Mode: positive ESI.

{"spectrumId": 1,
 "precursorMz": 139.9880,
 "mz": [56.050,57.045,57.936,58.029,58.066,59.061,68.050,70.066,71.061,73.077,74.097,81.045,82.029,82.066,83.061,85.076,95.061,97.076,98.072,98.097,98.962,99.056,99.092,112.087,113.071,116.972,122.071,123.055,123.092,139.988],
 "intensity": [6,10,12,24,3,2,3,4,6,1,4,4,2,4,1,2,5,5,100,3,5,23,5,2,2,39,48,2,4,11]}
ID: Formula: undetermined. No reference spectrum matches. RT = 592 s

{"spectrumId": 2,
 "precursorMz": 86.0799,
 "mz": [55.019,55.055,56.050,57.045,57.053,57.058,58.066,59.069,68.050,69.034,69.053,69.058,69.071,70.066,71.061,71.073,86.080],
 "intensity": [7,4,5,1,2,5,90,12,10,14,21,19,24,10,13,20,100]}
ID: Precursor loses NH3 to 69.053. Formula: undetermined. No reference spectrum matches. RT = 592 s

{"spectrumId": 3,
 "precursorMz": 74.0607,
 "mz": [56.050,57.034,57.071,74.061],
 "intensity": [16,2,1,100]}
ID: Ion formula probably C3H8NO+. RT = 584 s.
Structure candidates for C3H7NO [M+H]+, most likely first: 2-aminoprop-2-en-1-ol, C=C(N)CO: 0.15; N-Methylacetamide, CNC(C)=O: 0.11; Propanamide, CCC(N)=O: 0.09; 3-aminoprop-2-en-1-ol, NC=CCO: 0.08; Aminoacetone, CC(=O)CN: 0.07; not listed: 0.50
Assigned peaks: m/z 74.061 precursor; m/z 57.034 C3H5O+ (NH3 lost); m/z 56.050 C3H6N+ (H2O lost)

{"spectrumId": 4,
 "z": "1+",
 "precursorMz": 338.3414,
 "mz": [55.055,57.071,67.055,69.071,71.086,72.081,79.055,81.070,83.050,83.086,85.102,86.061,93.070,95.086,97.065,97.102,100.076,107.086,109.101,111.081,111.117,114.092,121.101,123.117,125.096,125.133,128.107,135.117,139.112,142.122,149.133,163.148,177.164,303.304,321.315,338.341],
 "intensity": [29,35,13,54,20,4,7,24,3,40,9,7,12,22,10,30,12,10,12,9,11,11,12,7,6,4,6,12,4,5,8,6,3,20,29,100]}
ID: Ion C22H44NO+, likely [M+H]+ of C22H43NO; structure open. RT = 583 s.
Assigned peaks: m/z 338.341 precursor; m/z 303.304 C22H39+ (H2O + NH3 lost); m/z 177.164 C13H21+ (C9H23NO lost); m/z 163.148 C12H19+ (C10H25NO lost); m/z 149.133 C11H17+ (C11H27NO lost); m/z 142.122 C8H16NO+ (C14H28 lost); m/z 139.112 C9H15O+ (C13H29N lost); m/z 135.117 C10H15+; m/z 128.107 C7H14NO+; m/z 125.133 C9H17+; m/z 125.096 C8H13O+; m/z 123.117 C9H15+; m/z 121.101 C9H13+; m/z 114.092 C6H12NO+; m/z 111.117 C8H15+; m/z 111.081 C7H11O+; m/z 109.101 C8H13+; m/z 107.086 C8H11+; m/z 100.076 C5H10NO+; m/z 97.102 C7H13+; m/z 97.065 C6H9O+; m/z 95.086 C7H11+; m/z 93.070 C7H9+; m/z 86.061 C4H8NO+; m/z 85.102 C6H13+; m/z 83.086 C6H11+; m/z 83.050 C5H7O+; m/z 81.070 C6H9+; m/z 79.055 C6H7+; m/z 72.081 C4H10N+; m/z 71.086 C5H11+; m/z 69.071 C5H9+; m/z 67.055 C5H7+; m/z 57.071 C4H9+; m/z 55.055 C4H7+

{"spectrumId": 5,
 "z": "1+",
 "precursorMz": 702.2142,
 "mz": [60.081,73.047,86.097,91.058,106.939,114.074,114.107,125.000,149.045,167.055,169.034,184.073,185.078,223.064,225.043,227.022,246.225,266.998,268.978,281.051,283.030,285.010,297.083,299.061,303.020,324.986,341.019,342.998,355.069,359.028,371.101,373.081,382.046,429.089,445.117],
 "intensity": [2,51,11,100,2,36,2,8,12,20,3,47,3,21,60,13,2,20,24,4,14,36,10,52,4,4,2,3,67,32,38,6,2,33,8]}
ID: Reads as siloxane background ion. RT = 582 s

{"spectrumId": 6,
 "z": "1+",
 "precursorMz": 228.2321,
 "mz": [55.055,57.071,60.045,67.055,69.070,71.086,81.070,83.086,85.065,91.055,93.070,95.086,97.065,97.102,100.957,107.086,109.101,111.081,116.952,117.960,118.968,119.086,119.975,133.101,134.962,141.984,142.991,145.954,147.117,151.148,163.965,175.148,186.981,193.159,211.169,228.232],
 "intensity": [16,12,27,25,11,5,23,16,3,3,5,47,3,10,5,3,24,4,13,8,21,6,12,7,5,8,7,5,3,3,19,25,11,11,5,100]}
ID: Ion C14H30NO+, likely [M+H]+ of C14H29NO; structure open. RT = 579 s.
Structure candidates for C14H29NO [M+H]+, most likely first: Tetradecanamide, CCCCCCCCCCCCCC(N)=O: 0.15; N-dodecylacetamide, CCCCCCCCCCCCNC(C)=O: 0.07; not listed: 0.78
Assigned peaks: m/z 228.232 precursor; m/z 151.148 C11H19+ (C3H11NO lost); m/z 111.081 C7H11O+ (C7H19N lost); m/z 109.101 C8H13+ (C6H17NO lost); m/z 107.086 C8H11+ (C6H19NO lost); m/z 97.102 C7H13+ (C7H17NO lost); m/z 97.065 C6H9O+ (C8H21N lost); m/z 95.086 C7H11+ (C7H19NO lost); m/z 93.070 C7H9+ (C7H21NO lost); m/z 85.065 C5H9O+ (C9H21N lost); m/z 83.086 C6H11+ (C8H19NO lost); m/z 81.070 C6H9+ (C8H21NO lost); m/z 71.086 C5H11+ (C9H19NO lost); m/z 69.070 C5H9+ (C9H21NO lost); m/z 67.055 C5H7+ (C9H23NO lost); m/z 60.045 C2H6NO+ (C12H24 lost); m/z 57.071 C4H9+ (C10H21NO lost); m/z 55.055 C4H7+ (C10H23NO lost)

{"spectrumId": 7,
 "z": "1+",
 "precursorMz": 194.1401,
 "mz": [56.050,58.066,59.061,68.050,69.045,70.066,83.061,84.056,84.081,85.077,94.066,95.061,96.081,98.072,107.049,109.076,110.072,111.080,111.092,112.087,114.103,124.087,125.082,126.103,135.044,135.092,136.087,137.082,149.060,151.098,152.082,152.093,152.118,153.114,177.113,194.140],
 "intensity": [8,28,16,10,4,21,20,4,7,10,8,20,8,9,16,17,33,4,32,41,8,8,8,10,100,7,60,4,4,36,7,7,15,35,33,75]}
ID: Ion formula probably C9H16N5+. RT = 593 s.
Assigned peaks: m/z 194.140 precursor; m/z 153.114 C7H13N4+ (C2H3N lost); m/z 152.118 C8H14N3+ (CH2N2 lost); m/z 152.093 C6H10N5+ (C3H6 lost); m/z 151.098 C7H11N4+ (C2H5N lost); m/z 137.082 C6H9N4+ (C3H7N lost); m/z 136.087 C7H10N3+ (C2H6N2 lost); m/z 135.092 C8H11N2+ (CH5N3 lost); m/z 126.103 C6H12N3+ (C3H4N2 lost); m/z 125.082 C5H9N4+ (C4H7N lost); m/z 124.087 C6H10N3+ (C3H6N2 lost); m/z 114.103 C5H12N3+ (C4H4N2 lost); m/z 112.087 C5H10N3+ (C4H6N2 lost); m/z 111.092 C6H11N2+ (C3H5N3 lost); m/z 110.072 C5H8N3+ (C4H8N2 lost); m/z 109.076 C6H9N2+ (C3H7N3 lost); m/z 98.072 C4H8N3+ (C5H8N2 lost); m/z 96.081 C6H10N+ (C3H6N4 lost); m/z 95.061 C5H7N2+ (C4H9N3 lost); m/z 94.066 C6H8N+ (C3H8N4 lost); m/z 85.077 C4H9N2+ (C5H7N3 lost); m/z 84.081 C5H10N+ (C4H6N4 lost); m/z 84.056 C3H6N3+ (C6H10N2 lost); m/z 83.061 C4H7N2+ (C5H9N3 lost); m/z 70.066 C4H8N+ (C5H8N4 lost); m/z 69.045 C3H5N2+ (C6H11N3 lost); m/z 68.050 C4H6N+ (C5H10N4 lost); m/z 59.061 C2H7N2+ (C7H9N3 lost); m/z 58.066 C3H8N+ (C6H8N4 lost); m/z 56.050 C3H6N+ (C6H10N4 lost)

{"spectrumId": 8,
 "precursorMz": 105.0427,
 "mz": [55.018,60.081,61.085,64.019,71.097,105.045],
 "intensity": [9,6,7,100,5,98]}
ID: Ion formula probably C6H5N2+. RT = 583 s.
Assigned peaks: m/z 105.045 precursor; m/z 64.019 C4H2N+ (C2H3N lost)

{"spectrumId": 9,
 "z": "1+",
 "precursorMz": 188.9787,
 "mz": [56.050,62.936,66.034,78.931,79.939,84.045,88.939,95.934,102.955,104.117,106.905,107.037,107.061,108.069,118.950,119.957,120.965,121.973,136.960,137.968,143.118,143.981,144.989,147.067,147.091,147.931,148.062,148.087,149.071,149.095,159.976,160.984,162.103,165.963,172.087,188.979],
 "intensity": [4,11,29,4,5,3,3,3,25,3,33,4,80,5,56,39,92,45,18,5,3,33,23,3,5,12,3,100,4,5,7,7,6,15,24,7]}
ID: Reads as inorganic or metal-containing ion. A better scan would help confirm this. RT = 581 s

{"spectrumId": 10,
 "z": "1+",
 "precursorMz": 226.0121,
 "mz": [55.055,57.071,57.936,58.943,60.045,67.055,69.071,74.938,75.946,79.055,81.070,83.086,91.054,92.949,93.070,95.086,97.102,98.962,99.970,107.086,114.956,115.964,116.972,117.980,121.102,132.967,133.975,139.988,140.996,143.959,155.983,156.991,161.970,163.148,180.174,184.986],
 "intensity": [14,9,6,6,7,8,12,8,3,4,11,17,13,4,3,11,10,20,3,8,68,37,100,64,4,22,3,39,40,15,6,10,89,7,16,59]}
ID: Reads as inorganic or metal-containing ion. RT = 593 s

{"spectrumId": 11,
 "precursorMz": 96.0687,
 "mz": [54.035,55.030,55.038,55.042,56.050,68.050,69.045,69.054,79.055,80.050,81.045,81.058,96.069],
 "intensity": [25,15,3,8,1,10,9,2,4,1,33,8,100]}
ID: Small ions: 81.045 C4H5N2+, 69.045 C3H5N2+, 68.050 C4H6N+, 55.030 C2H3N2+, 54.035 C3H4N+. Formula: undetermined. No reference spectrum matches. RT = 586 s

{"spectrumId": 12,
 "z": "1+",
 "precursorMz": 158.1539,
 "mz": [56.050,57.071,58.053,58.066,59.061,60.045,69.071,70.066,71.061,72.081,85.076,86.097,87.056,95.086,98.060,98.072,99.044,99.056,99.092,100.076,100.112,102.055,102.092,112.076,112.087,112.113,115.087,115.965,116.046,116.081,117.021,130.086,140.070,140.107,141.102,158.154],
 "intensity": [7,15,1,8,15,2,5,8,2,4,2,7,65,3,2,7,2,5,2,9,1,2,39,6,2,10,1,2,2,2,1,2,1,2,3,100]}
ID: Ion C9H20NO+, likely [M+H]+ of C9H19NO; structure open. RT = 590 s.
Assigned peaks: m/z 158.154 precursor; m/z 112.113 C7H14N+ (C2H6O lost); m/z 102.092 C5H12NO+ (C4H8 lost); m/z 100.076 C5H10NO+ (C4H10 lost); m/z 95.086 C7H11+ (C2H9NO lost); m/z 86.097 C5H12N+ (C4H8O lost); m/z 72.081 C4H10N+ (C5H10O lost); m/z 70.066 C4H8N+ (C5H12O lost); m/z 69.071 C5H9+ (C4H11NO lost); m/z 58.066 C3H8N+ (C6H12O lost); m/z 57.071 C4H9+ (C5H11NO lost); m/z 56.050 C3H6N+ (C6H14O lost)

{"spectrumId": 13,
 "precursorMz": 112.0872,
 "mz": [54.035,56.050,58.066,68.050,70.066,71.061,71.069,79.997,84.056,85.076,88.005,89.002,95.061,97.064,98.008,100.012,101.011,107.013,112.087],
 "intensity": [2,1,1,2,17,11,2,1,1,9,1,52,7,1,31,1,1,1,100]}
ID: Ion C5H10N3+, likely [M+H]+ of C5H9N3; structure open. RT = 579 s

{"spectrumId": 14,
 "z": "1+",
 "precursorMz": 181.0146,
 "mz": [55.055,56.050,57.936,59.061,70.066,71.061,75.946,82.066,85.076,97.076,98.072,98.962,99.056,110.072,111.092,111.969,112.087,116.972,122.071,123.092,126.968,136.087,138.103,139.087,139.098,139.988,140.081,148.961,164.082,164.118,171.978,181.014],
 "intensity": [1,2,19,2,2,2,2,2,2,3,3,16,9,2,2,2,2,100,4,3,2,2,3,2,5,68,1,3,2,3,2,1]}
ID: Reads as inorganic or metal-containing ion. RT = 579 s

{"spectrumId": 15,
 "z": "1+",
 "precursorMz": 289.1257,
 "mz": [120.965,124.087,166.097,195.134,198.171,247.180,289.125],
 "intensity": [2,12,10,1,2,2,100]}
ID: Small ions: 166.097 C8H12N3O+, 124.087 C6H10N3+. Formula: undetermined. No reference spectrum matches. RT = 587 s

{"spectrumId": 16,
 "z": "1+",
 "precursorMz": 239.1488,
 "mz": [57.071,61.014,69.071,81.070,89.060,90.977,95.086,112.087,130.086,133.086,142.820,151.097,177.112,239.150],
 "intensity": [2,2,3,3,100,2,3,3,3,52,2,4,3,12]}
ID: [M+H]+ of C10H22O6, probably pentaethylene glycol, OCCOCCOCCOCCOCCO. Class: Organooxygen compounds. RT = 590 s.
Structure candidates for C10H22O6 [M+H]+, most likely first: pentaethylene glycol, OCCOCCOCCOCCOCCO: 0.90; not listed: 0.10
Assigned peaks: m/z 239.150 precursor; m/z 151.097 C6H15O4+ (C4H8O2 lost); m/z 133.086 C6H13O3+ (C4H10O3 lost); m/z 89.060 C4H9O2+ (C6H14O4 lost)

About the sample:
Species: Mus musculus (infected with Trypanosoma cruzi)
Mass spectrometer: Q Exactive
This injection: health: acute Chagas disease; method: polar C18, positive mode, Q Exactive; material: blood plasma; extract: methanol (100%); treatment: carnitine; latitude and longitude as deposited: 35.19 N, 97.44 W
Data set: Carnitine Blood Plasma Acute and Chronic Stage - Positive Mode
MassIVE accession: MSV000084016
